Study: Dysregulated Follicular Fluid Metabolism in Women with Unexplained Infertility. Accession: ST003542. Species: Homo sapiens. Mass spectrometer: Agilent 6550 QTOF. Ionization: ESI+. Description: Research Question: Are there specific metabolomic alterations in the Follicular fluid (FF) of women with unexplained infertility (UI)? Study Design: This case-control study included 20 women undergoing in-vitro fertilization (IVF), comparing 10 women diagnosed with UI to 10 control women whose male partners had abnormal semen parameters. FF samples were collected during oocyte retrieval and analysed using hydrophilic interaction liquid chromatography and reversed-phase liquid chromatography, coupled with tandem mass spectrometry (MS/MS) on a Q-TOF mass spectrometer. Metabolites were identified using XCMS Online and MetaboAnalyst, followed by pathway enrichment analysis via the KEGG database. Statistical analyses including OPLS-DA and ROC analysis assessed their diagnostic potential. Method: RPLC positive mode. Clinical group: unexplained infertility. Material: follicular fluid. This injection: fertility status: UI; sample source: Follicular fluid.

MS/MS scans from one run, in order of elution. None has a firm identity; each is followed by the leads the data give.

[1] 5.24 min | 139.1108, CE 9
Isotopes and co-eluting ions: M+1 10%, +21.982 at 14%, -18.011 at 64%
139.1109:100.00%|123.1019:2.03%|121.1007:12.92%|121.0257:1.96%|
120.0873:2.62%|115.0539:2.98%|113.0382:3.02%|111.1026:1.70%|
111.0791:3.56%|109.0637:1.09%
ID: C9H15O+; most likely C9H14O as [M+H]+. No structure assigned. Estimated probability 0.74.
Peak assignments: 109.0637 C7H9O+ (C2H6 lost) | 111.0791 C7H11O+ (C2H4 lost) | 121.1007 C9H13+ (H2O lost) | 139.1109 C9H15O+ precursor
Ranked candidates for C9H14O [M+H]+: CC(=O)C1CC=C(C)CC1: 0.18 | 3-ethyl-2-methylcyclohexa-1,5-dien-1-ol, CCC1CC=CC(O)=C1C: 0.03 | not listed: 0.79

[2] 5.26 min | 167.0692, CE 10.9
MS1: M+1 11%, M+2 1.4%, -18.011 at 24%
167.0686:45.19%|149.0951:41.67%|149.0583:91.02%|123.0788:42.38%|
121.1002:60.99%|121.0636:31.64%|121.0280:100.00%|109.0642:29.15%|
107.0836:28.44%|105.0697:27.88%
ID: C9H11O3+; most likely C9H10O3 as [M+H]+. No structure assigned. Estimated probability 0.89.
Peak assignments: 105.0697 C8H9+ (CH2O3 lost) | 109.0642 C7H9O+ (C2H2O2 lost) | 121.0280 C7H5O2+ (C2H6O lost) | 121.0636 C8H9O+ (CH2O2 lost) | 123.0788 C8H11O+ (CO2 lost) | 149.0583 C9H9O2+ (H2O lost)

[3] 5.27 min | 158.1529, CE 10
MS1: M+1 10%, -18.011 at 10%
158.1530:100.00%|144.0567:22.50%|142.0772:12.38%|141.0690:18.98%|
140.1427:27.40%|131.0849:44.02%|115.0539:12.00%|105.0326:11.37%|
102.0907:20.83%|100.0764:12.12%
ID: Ion formula probably C9H20NO+. This scan alone may not settle the call.

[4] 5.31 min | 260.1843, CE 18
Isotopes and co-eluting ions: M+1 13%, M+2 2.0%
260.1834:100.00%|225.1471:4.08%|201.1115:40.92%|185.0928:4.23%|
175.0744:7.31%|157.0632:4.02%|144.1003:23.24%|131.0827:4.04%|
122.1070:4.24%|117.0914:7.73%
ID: Ion formula probably C13H26NO4+. Estimated probability 0.81.
Peak assignments: 144.1003 C7H14NO2+ | 201.1115 C10H17O4+ (C3H9N lost) | 225.1471 C13H21O3+ (H2O + NH3 lost) | 260.1834 C13H26NO4+ precursor

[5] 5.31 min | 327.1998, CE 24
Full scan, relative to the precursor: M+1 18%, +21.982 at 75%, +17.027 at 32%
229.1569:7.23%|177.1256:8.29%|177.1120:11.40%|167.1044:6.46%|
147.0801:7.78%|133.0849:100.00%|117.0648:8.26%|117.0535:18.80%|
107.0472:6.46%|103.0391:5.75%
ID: [M+H]+ of C14H30O8; best candidate, uncertain: heptaethylene glycol, OCCOCCOCCOCCOCCOCCOCCO. Estimated probability 0.61.
Peak assignments: 103.0391 C4H7O3+ | 117.0535 C5H9O3+ | 133.0849 C6H13O3+ | 147.0801 C10H11O+ | 177.1120 C8H17O4+ | 177.1256 C12H17O+
Ranked candidates for C14H30O8 [M+H]+: heptaethylene glycol, OCCOCCOCCOCCOCCOCCOCCO: 0.61 | not listed: 0.39

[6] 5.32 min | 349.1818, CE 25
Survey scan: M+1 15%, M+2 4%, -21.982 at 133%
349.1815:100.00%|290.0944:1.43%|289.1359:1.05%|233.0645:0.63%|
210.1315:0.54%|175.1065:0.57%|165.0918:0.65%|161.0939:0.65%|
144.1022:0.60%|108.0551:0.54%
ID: Ion formula probably C14H30NaO8+. Another ion of the same compound would help confirm this.

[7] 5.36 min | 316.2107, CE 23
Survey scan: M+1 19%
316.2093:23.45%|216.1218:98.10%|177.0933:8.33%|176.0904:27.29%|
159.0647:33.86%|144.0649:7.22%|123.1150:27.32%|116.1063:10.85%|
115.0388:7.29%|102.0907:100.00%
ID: [M+H]+ of C16H29NO5; best candidate, uncertain: COC(=O)CCC(=O)OCCN1C(C)(C)CC(O)CC1(C)C. Estimated probability 0.59.
Peak assignments: 102.0907 C5H12NO+ | 115.0388 C5H7O3+ | 116.1063 C6H14NO+ | 144.0649 C6H10NO3+ | 159.0647 C7H11O4+ | 176.0904 C7H14NO4+ | 216.1218 C10H18NO4+ | 316.2093 C16H30NO5+ precursor
Ranked candidates for C16H29NO5 [M+H]+: COC(=O)CCC(=O)OCCN1C(C)(C)CC(O)CC1(C)C: 0.59 | C=C(CC(=O)OC)OOCCN1C(C)(C)CC(O)CC1(C)C: 0.07 | COC(=O)CCC(=O)OCCN1C(C)(C)CCC(O)C1(C)C: 0.05 | not listed: 0.29

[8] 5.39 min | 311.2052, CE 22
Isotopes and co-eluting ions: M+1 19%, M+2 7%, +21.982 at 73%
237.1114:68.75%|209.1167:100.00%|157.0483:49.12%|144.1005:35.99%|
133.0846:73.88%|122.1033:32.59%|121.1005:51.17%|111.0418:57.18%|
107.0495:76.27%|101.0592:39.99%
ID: Ion formula probably C14H31O7+. The call may need more than this one scan.

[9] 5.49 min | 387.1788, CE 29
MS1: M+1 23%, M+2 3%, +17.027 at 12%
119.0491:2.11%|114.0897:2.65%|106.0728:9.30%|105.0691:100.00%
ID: [M+H]+ of C22H26O6; best candidate, uncertain: Cc1ccc(C2OC3COC(c4ccc(C)cc4)OC3C(C(O)CO)O2)cc1. Estimated probability 0.59.
Peak assignments: 105.0691 C8H9+
Ranked candidates for C22H26O6 [M+H]+: Cc1ccc(C2OC3COC(c4ccc(C)cc4)OC3C(C(O)CO)O2)cc1: 0.59 | not listed: 0.41

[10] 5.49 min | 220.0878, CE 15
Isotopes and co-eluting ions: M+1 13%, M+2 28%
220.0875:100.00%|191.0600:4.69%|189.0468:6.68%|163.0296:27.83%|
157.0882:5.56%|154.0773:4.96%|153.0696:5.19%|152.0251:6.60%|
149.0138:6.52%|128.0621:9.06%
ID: [M+H-H2O]+ of C13H16ClNO, probably Ketamine, CNC1(c2ccccc2Cl)CCCCC1=O. Class: Benzene and substituted derivatives. Estimated probability 0.80.
Peak assignments: 128.0621 C10H8+• | 149.0138 C9H6Cl+ (C4H9N lost) | 152.0251 C8H7ClN+ (C5H8 lost) | 154.0773 C12H10+• | 157.0882 C11H11N+• | 163.0296 C10H8Cl+ (C3H7N lost) | 220.0875 C13H15ClN+ precursor
Ranked candidates for C13H16ClNO [M+H-H2O]+: Ketamine, CNC1(c2ccccc2Cl)CCCCC1=O: 0.80 | 1-(2-chlorophenyl)-2-methyliminocyclohexan-1-ol, CN=C1CCCCC1(O)c1ccccc1Cl: 0.07 | 2-(4-chlorophenyl)-2-(methylamino)cyclohexan-1-one, CNC1(c2ccc(Cl)cc2)CCCCC1=O: 0.04 | not listed: 0.09

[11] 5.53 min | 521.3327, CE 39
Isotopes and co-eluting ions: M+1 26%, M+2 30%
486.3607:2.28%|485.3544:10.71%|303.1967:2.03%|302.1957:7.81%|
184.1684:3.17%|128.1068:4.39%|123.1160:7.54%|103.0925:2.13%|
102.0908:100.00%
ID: Neutral losses: HCl to 485.3544. By mass alone: 123.1160 C9H15+, 102.0908 C5H12NO+. Formula candidates: C26H50ClN2O6+ (81% of fragment height). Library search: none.

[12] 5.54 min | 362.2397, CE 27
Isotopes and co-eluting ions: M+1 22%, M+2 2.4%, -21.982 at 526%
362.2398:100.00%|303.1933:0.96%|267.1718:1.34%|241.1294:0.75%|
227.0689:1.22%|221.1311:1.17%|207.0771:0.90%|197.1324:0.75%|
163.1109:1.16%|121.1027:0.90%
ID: The ion is C18H33N3NaO3+. Another ion of the same compound would help confirm this.

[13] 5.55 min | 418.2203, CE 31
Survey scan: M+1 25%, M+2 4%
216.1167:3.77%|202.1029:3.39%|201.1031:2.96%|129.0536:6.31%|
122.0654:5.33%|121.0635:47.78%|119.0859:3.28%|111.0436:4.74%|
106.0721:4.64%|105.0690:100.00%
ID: C23H32NO6+; most likely C23H28O6 as [M+NH4]+. No structure assigned. Estimated probability 0.72.
Peak assignments: 105.0690 C8H9+ | 111.0436 C6H7O2+ | 121.0635 C8H9O+ | 129.0536 C6H9O3+
Ranked candidates for C23H28O6 [M+NH4]+: Cc1ccc(C2OC(C(O)CO)C3OC(c4ccc(C)cc4)OC(C)C3O2)cc1 (in silico): 0.08 | Cc1ccc(C2COC3COC(c4ccc(C)cc4)OC3C(C(O)CO)O2)cc1: 0.04 | Cc1ccc(C2OC3COC(c4ccc(C)c(C)c4)OC3C(C(O)CO)O2)cc1: 0.04 | not listed: 0.84

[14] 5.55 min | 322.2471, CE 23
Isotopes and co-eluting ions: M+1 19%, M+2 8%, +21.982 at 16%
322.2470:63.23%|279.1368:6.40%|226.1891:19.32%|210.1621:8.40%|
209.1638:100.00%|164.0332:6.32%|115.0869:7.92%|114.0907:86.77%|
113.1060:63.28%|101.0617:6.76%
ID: Ion formula probably C18H32N3O2+. Estimated probability 0.83.
Peak assignments: 113.1060 C6H13N2+ | 114.0907 C6H12NO+ | 115.0869 C5H11N2O+ | 209.1638 C12H21N2O+ | 226.1891 C12H24N3O+ (C6H8O lost) | 322.2470 C18H32N3O2+ precursor

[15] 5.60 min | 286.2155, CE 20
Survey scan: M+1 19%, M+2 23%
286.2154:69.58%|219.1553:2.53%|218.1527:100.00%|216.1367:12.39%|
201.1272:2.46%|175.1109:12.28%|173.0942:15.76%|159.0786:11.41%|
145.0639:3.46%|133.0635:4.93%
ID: Likely Pentazocine, CC(C)=CCN1CCC2(C)c3cc(O)ccc3CC1C2C or a close isomer (C19H27NO, [M+H]+). Estimated probability 0.78.
Peak assignments: 133.0635 C9H9O+ | 159.0786 C11H11O+ | 173.0942 C12H13O+ | 175.1109 C12H15O+ | 216.1367 C14H18NO+ (C5H10 lost) | 218.1527 C14H20NO+ (C5H8 lost) | 286.2154 C19H28NO+ precursor
Ranked candidates for C19H27NO [M+H]+: Pentazocine, CC(C)=CCN1CCC2(C)c3cc(O)ccc3CC1C2C: 0.49 | CC(C)=CCN1CCC2(C)c3cc(O)ccc3CCC2C1: 0.11 | C=CC(C)(C)N1CCC2(C)CC(Cc3ccc(O)cc32)C1: 0.06 | CC(C)=CCN1CCC2(C)Cc3cc(O)ccc3C1C2C: 0.05 | CC(C)=CCN1CCC2(C)CC(Cc3ccc(O)cc32)C1: 0.03 | not listed: 0.26

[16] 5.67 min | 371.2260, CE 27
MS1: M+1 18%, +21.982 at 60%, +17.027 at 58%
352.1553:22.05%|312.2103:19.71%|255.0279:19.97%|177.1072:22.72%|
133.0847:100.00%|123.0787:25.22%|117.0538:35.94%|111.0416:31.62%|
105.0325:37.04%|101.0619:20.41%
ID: Ion formula probably C16H35O9+. Much of the strong signal is not assigned to this ion.

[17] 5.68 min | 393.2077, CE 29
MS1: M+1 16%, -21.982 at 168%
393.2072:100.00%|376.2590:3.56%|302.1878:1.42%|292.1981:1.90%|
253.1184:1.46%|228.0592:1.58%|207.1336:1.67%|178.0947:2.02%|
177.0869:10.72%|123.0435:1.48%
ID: Ion formula probably C16H34NaO9+. Another ion of the same compound would help confirm this. Estimated probability 0.79.
Peak assignments: 123.0435 C7H7O2+ | 393.2072 C16H34NaO9+ precursor

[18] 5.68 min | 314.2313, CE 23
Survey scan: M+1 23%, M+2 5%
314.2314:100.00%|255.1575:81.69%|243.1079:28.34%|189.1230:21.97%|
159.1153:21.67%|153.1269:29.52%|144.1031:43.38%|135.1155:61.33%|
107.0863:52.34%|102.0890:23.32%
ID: Ion formula probably C17H32NO4+.

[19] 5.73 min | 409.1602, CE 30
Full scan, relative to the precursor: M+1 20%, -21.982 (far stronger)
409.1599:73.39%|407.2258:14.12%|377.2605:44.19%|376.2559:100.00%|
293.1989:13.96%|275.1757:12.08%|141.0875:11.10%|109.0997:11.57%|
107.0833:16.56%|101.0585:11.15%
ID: Ion formula probably C22H26NaO6+. Much of the strong signal is not assigned to this ion.

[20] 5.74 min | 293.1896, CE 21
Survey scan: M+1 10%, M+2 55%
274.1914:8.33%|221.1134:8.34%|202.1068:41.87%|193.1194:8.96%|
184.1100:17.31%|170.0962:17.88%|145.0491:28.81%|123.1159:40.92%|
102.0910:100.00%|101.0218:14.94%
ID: By mass alone: 123.1159 C9H15+, 102.0910 C5H12NO+. No confident formula. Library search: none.

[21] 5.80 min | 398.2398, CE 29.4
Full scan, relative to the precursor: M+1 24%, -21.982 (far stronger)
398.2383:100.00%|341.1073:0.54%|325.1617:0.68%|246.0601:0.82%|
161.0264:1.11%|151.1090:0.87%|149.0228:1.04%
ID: The ion is C21H33N3NaO3+. Another ion of the same compound would help confirm this. Estimated probability 0.95.
Peak assignments: 149.0228 C8H5O3+ | 151.1090 C8H16NaO+ | 325.1617 C18H24NNaO3+• | 398.2383 C21H33N3NaO3+ precursor

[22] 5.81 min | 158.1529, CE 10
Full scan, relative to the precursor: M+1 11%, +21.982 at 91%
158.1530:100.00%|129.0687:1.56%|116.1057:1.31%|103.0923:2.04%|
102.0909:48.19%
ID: Ion formula probably C9H20NO+. Estimated probability 0.59.
Peak assignments: 102.0909 C5H12NO+ (C4H8 lost) | 158.1530 C9H20NO+ precursor

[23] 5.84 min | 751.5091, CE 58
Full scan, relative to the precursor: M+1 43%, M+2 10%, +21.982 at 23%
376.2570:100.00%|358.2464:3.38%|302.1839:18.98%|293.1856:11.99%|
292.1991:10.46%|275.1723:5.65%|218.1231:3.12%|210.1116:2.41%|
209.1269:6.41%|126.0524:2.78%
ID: Ion formula probably C42H67N6O6+. Estimated probability 0.81.
Peak assignments: 209.1269 C11H17N2O2+ | 293.1856 C16H25N2O3+ | 302.1839 C17H24N3O2+ | 376.2570 C21H34N3O3+

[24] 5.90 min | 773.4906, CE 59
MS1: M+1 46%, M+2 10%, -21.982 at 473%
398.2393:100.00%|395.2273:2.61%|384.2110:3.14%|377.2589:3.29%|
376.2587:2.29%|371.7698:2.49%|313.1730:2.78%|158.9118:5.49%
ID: [2M+Na]+ of C21H33N3O3; best candidate, uncertain: CC(C)(C)C(=O)Nc1cc(NC(=O)C(C)(C)C)cc(NC(=O)C(C)(C)C)c1. Another ion of the same compound would help confirm this. Estimated probability 0.65.

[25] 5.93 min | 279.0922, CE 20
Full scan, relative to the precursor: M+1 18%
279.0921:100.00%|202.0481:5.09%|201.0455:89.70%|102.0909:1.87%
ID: [M+H]+ of C18H15OP, probably Triphenylphosphine oxide, O=P(c1ccccc1)(c1ccccc1)c1ccccc1. Estimated probability 0.73.
Peak assignments: 201.0455 C12H10OP+ from *P(=O)(c1ccccc1)c1ccccc1 | 279.0921 C18H16OP+ precursor
Ranked candidates for C18H15OP [M+H]+: Triphenylphosphine oxide, O=P(c1ccccc1)(c1ccccc1)c1ccccc1: 0.73 | not listed: 0.27

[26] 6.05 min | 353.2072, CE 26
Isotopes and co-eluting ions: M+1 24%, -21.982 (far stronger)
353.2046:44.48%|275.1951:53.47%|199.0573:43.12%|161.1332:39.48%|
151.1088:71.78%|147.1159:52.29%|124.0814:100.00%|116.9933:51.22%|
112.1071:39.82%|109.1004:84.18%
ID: The ion is C21H30NaO3+. Another ion of the same compound would help confirm this. Much of the strong signal is not assigned to this ion.

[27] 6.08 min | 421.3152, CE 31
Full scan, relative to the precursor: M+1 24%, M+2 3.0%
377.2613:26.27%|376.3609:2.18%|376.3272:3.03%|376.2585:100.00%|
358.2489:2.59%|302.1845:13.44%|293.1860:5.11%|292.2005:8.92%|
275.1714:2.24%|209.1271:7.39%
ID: Neutral losses: C2H7N to 376.2585. Formula candidates: C23H41N4O3+ (57% of fragment height). If right, neutral C23H40N4O3, [M+H]+. Assuming C23H41N4O3+: fragments: 376.2585 C21H34N3O3+, 292.2005 C16H26N3O2+, 209.1271 C11H17N2O2+. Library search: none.

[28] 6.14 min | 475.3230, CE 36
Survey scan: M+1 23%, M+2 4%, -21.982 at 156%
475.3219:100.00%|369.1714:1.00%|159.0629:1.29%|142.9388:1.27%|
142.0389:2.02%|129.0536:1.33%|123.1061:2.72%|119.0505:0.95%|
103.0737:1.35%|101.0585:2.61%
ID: The ion is C24H44N4NaO4+. Another ion of the same compound would help confirm this. Estimated probability 0.97.
Peak assignments: 101.0585 C5H9O2+ | 129.0536 C6H9O3+ | 159.0629 C6H8N4Na+ | 475.3219 C24H44N4NaO4+ precursor

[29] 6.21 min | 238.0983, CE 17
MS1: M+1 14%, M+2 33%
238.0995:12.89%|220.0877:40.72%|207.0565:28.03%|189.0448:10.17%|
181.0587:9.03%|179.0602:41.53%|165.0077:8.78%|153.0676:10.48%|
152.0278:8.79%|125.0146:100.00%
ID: [M+H]+ of C13H16ClNO; best candidate, uncertain: Ketamine, CNC1(c2ccccc2Cl)CCCCC1=O. This scan alone may not settle the call. Estimated probability 0.61.
Peak assignments: 125.0146 C7H6Cl+ | 179.0602 C11H12Cl+ (C2H5NO lost) | 189.0448 C12H10Cl+ (CH7NO lost) | 207.0565 C12H12ClO+ (CH5N lost) | 220.0877 C13H15ClN+ (H2O lost) | 238.0995 C13H17ClNO+ precursor
Ranked candidates for C13H16ClNO [M+H]+: Ketamine, CNC1(c2ccccc2Cl)CCCCC1=O: 0.61 | 1-(2-chlorophenyl)-2-methyliminocyclohexan-1-ol, CN=C1CCCCC1(O)c1ccccc1Cl: 0.15 | 2-(2-chlorophenyl)-3-(methylamino)cyclohexan-1-one, CNC1CCCC(=O)C1c1ccccc1Cl: 0.04 | not listed: 0.20

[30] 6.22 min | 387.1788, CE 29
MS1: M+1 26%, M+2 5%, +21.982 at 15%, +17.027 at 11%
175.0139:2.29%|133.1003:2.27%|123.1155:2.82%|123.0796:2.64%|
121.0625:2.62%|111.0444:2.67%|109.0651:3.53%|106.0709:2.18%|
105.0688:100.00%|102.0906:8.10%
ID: [M+H]+ of C22H26O6; best candidate, uncertain: Cc1ccc(C2OC3COC(c4ccc(C)cc4)OC3C(C(O)CO)O2)cc1. This scan alone may not settle the call. Estimated probability 0.51.
Peak assignments: 105.0688 C8H9+
Ranked candidates for C22H26O6 [M+H]+: Cc1ccc(C2OC3COC(c4ccc(C)cc4)OC3C(C(O)CO)O2)cc1: 0.51 | Cc1ccc(C2OCC(C(O)C(O)C3COC(c4ccc(C)cc4)O3)O2)cc1: 0.03 | not listed: 0.46
